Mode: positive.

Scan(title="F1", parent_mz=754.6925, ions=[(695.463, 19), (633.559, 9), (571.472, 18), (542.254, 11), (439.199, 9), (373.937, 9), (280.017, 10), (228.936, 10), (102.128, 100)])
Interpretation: Best ion formula, uncertain: C46H92NO6+. A better scan would help confirm this. Elutes at 606 s. Collision energy 23.

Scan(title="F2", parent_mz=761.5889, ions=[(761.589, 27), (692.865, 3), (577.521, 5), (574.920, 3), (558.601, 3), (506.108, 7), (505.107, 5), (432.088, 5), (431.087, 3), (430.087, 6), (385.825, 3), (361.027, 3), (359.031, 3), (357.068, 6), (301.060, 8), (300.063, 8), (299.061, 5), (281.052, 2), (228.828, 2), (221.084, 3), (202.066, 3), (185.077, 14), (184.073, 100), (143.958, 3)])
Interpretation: [M+H]+ of PC 34:1, C42H82NO8P. The selected precursor is its M+1 isotope peak. The spectrum may be mixed. Elutes at 610 s. Collision energy 23.

Scan(title="F3", parent_mz=926.7573, ions=[(926.757, 30, "C54H105NO8P+ precursor"), (184.073, 100, "C5H15NO4P+")])
Interpretation: Likely the lipid PC 46:2 (C54H104NO8P, [M+H]+). Elutes at 608 s. Collision energy 23.

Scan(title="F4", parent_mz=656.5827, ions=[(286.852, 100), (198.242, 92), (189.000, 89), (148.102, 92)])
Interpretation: Best ion formula, uncertain: C39H78NO6+. A better scan would help confirm this. Much of the strong signal is not assigned to this ion. Elutes at 615 s. Collision energy 23.

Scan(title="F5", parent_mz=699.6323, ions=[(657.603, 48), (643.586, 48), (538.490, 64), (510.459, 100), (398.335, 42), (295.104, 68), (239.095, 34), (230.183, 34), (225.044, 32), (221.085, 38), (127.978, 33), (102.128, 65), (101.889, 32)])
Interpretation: Composition C42H84NO6+; not identified further. The selected precursor is its M+1 isotope peak. Elutes at 613 s. Collision energy 23.

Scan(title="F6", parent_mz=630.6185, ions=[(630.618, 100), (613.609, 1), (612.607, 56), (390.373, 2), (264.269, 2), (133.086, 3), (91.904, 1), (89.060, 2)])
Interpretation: Precursor loses H2O to 612.607. Candidate ion formulas, none certain: C42H80NO2+ (45% of fragment height). Under C42H80NO2+: main product ions: 612.607 C42H78NO+, 264.269 C18H34N+. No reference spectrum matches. Elutes at 614 s. Collision energy 23.

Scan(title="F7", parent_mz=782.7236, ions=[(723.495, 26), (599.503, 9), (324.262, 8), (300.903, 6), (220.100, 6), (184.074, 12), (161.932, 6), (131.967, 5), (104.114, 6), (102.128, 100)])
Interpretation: Best ion formula, uncertain: C48H96NO6+. A better scan would help confirm this. Elutes at 607 s. Collision energy 23.

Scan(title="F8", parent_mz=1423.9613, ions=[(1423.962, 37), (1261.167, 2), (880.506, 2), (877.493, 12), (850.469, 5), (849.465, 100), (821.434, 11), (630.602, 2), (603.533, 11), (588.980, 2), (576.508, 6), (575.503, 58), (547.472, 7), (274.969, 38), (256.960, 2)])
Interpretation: Best ion formula, uncertain: C77H142NaO17P2+. Much of the strong signal is not assigned to this ion. Elutes at 615 s. Collision energy 23.

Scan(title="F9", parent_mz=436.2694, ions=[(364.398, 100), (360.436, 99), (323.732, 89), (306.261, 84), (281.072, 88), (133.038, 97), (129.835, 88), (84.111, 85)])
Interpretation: Best ion formula, uncertain: C24H38NO6+. A better scan would help confirm this. Much of the strong signal is not assigned to this ion. Elutes at 614 s. Collision energy 23.

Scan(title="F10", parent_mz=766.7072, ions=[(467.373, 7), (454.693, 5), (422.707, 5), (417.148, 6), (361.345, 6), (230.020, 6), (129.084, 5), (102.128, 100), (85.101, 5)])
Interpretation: No confident formula. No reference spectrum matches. Elutes at 608 s. Collision energy 23.

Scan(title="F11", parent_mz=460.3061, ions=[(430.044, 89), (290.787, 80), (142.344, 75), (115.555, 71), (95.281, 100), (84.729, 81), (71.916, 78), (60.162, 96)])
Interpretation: Best ion formula, uncertain: C27H42NO5+. This ion alone may not settle the call. Much of the strong signal is not assigned to this ion. Elutes at 609 s. Collision energy 23.

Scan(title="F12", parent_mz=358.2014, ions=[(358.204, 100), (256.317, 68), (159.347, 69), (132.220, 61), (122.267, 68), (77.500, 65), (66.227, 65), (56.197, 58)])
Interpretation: Best ion formula, uncertain: C21H28NO4+. A better scan would help confirm this. Elutes at 614 s. Collision energy 23.

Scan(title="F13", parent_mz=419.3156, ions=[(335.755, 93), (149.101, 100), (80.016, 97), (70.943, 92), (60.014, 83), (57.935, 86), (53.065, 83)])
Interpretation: Best ion formula, uncertain: C26H43O4+. A better scan would help confirm this. Much of the strong signal is not assigned to this ion. Elutes at 610 s. Collision energy 23.

Scan(title="F14", parent_mz=338.3418, ions=[(338.342, 100, "C22H44NO+ precursor"), (321.316, 12, "C22H41O+"), (303.305, 7, "C22H39+"), (268.263, 2, "C17H34NO+"), (240.233, 2, "C15H30NO+"), (207.097, 1), (179.136, 1), (149.133, 1, "C11H17+"), (142.122, 1, "C8H16NO+"), (114.850, 1), (111.116, 3, "C8H15+"), (111.112, 1), (97.101, 2, "C7H13+"), (83.085, 3, "C6H11+"), (69.070, 2, "C5H9+"), (57.976, 1)])
Interpretation: Likely the lipid FA 22:1 amide (C22H43NO, [M+H]+). Elutes at 611 s. Collision energy 23.

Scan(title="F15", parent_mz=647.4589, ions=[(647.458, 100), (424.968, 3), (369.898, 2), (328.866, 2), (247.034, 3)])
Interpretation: Best ion formula, uncertain: C42H64O3P+. A better scan would help confirm this. Elutes at 606 s. Collision energy 23.

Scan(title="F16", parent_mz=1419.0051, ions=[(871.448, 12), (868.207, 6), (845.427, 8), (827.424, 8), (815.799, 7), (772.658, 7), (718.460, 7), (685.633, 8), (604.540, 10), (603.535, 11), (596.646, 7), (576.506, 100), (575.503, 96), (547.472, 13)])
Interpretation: Best ion formula, uncertain: C77H146NO17P2+. Much of the strong signal is not assigned to this ion. Elutes at 613 s. Collision energy 23.

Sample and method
Species: Homo sapiens
Acquired on: Thermo Orbitrap Exploris 240
Sample: time: 72 hours post infection; strain: HFF-hTERT fibroblasts; material: cultured fibroblast cells; treatment: HCMV infection (TB40/E-GFP); sample source: Primary human fibroblast cells (HFF)
Data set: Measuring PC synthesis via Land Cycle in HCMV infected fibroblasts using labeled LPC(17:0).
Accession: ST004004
